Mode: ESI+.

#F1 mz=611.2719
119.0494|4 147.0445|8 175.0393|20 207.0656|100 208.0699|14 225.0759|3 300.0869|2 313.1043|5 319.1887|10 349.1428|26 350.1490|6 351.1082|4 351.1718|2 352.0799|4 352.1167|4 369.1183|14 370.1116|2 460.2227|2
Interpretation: Best ion formula, uncertain: C30H43O13+. Estimated probability 0.61. It comes off at 234 s.
Chance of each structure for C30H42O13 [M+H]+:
COc1cc(C=CC(=O)OCC2OC(OC3CC(C)(C)C4(C=CC(C)O)OC4(C)C3O)C(O)C(O)C2O)cc(OC)c1O (in silico) 0.07
COc1cc(C=CC(=O)OCC2OC(OC3CC(C)C(O)(C=CC(=O)CO)C(C)(C)C3)C(O)C(O)C2O)cc(OC)c1O (in silico) 0.03
none of these 0.90
Annotated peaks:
369.1183 C17H21O9+
351.1082 C17H19O8+
207.0656 C11H11O4+
175.0393 C10H7O3+
147.0445 C9H7O2+
119.0494 C8H7O+

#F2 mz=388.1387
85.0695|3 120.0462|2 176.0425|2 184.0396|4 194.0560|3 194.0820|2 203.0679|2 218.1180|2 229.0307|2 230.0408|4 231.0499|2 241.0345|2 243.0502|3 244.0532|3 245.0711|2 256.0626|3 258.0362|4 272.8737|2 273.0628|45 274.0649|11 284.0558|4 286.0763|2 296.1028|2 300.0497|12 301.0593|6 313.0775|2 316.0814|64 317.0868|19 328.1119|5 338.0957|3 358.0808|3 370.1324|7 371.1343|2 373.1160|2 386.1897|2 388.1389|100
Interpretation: Ion C20H22NO7+, likely [M+H]+ of C20H21NO7; structure open. Likely class: Quinolines and derivatives. Estimated probability 0.72. It comes off at 248 s.
Chance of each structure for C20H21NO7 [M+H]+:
Dihydroxycitracridone I, COc1c(O)ccc2c(=O)c3c(O)cc4c(c3n(C)c12)C(O)C(O)C(C)(C)O4 0.32
none of these 0.68
Annotated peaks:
388.1389 C20H22NO7+ (precursor)
316.0814 C16H14NO6+ (C4H8O lost)
300.0497 C15H10NO6+ (C5H12O lost)
284.0558 C15H10NO5+
273.0628 C14H11NO5+•
243.0502 C10H11O7+
184.0396 C11H6NO2+

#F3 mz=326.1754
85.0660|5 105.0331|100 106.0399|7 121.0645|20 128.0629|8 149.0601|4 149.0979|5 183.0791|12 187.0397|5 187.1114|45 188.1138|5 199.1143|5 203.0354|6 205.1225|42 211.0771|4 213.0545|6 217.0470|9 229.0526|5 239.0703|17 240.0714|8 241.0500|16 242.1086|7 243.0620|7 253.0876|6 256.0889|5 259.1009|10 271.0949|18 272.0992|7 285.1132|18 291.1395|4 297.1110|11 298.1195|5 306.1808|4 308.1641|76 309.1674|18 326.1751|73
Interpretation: Ion C20H24NO3+, likely [M+H]+ of C20H23NO3; structure open. Estimated probability 0.84. It comes off at 220 s.
Annotated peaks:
326.1751 C20H24NO3+ (precursor)
308.1641 C20H22NO2+ (H2O lost)
291.1395 C20H19O2+ (H2O + NH3 lost)
239.0703 C15H11O3+ (C5H13N lost)
213.0545 C13H9O3+
205.1225 C13H17O2+
187.1114 C13H15O+
187.0397 C11H7O3+
149.0601 C9H9O2+
121.0645 C8H9O+
105.0331 C7H5O+

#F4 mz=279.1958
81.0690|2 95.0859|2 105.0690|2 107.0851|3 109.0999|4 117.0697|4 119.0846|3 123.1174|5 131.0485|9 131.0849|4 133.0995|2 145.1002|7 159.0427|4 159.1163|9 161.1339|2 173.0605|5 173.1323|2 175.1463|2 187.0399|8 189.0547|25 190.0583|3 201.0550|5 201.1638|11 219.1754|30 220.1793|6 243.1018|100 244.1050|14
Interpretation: Best ion formula, uncertain: C17H27O3+. Some main peaks are unassigned, so the spectrum may be mixed. It comes off at 232 s.

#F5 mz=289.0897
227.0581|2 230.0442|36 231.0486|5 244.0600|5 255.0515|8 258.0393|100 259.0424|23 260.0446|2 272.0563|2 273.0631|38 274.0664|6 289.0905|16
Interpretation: Ion C15H14NO5+, likely [M+H]+ of C15H13NO5; structure open. The selected precursor is its M+1 isotope peak. Estimated probability 0.72. It comes off at 241 s.

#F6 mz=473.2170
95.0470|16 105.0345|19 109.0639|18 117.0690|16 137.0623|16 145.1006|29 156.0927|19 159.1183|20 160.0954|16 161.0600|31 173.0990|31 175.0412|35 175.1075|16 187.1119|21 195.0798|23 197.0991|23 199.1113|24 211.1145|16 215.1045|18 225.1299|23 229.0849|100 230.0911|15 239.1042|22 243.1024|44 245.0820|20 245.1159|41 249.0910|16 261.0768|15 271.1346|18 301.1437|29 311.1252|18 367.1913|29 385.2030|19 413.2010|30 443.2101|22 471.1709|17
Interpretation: Best ion formula, uncertain: C26H33O8+. It comes off at 233 s.

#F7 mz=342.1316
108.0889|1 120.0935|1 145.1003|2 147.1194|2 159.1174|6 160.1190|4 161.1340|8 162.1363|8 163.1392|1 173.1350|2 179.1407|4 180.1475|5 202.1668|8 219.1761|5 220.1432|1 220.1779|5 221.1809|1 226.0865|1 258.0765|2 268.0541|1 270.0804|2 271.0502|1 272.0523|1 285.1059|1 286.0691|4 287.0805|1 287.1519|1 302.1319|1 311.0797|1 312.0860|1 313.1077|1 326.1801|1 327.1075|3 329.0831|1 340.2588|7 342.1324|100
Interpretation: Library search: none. No formula scored well. Precursor loses C4H8 to 286.0691. By mass alone: 159.1174 C12H15+. It comes off at 246 s.

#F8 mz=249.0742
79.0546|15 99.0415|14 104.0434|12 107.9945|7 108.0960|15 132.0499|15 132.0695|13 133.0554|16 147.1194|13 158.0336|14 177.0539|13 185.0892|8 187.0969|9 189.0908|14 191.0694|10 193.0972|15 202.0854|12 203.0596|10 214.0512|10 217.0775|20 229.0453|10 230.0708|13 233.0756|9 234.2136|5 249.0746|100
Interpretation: Best ion formula, uncertain: C11H14NaO5+. A better scan would help confirm this. It comes off at 245 s.

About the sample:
Sample origin: Citrus sinensis
MS platform: maXis 4G
Preparation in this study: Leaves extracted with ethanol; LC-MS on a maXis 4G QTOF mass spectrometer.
Run details: material: leaf; method: maXis 4G LC-MS; extract: ethanol
Dataset: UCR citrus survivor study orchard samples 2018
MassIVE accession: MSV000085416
